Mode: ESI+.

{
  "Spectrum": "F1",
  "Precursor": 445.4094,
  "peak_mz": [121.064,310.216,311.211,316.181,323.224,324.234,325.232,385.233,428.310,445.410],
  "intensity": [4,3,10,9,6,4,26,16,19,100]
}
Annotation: Not annotated. RT 190 s.

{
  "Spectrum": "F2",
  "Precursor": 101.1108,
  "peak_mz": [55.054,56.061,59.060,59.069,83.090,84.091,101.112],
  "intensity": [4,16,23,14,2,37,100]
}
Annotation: No confident match or formula. RT 151 s.

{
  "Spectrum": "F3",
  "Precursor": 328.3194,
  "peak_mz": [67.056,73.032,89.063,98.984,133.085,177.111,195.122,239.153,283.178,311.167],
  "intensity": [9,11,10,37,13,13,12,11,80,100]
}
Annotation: Ion formula probably C20H42NO2+. RT 185 s.

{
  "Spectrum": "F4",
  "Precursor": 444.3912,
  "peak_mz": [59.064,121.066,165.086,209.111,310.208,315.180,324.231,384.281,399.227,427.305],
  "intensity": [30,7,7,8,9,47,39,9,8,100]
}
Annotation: By mass alone: 121.066 C8H9O+. RT 196 s.

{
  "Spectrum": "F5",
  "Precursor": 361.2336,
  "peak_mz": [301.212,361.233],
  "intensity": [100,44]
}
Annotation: Ion formula probably C20H34NaO4+. This ion alone may not settle the call. RT 131 s.

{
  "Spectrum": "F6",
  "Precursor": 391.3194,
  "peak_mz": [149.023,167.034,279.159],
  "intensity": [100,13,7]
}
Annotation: Ion formula probably C25H43O3+. This scan alone may not settle the call. RT 212 s.

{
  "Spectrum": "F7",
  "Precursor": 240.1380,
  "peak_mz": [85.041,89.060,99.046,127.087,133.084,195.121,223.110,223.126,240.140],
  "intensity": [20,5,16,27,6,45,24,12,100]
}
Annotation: By mass alone: 89.060 C4H9O2+. RT 159 s.

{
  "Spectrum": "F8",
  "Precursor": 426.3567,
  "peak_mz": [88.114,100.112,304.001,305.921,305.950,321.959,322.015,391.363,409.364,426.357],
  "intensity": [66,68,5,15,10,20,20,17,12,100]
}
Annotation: Ion formula probably C25H48NO4+. RT 175 s.

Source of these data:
Organism: Homo sapiens
Sample metadata: material: subcutaneous adipose tissue; method: QTOF positive mode; treatment: one hour after acute exercise
Project: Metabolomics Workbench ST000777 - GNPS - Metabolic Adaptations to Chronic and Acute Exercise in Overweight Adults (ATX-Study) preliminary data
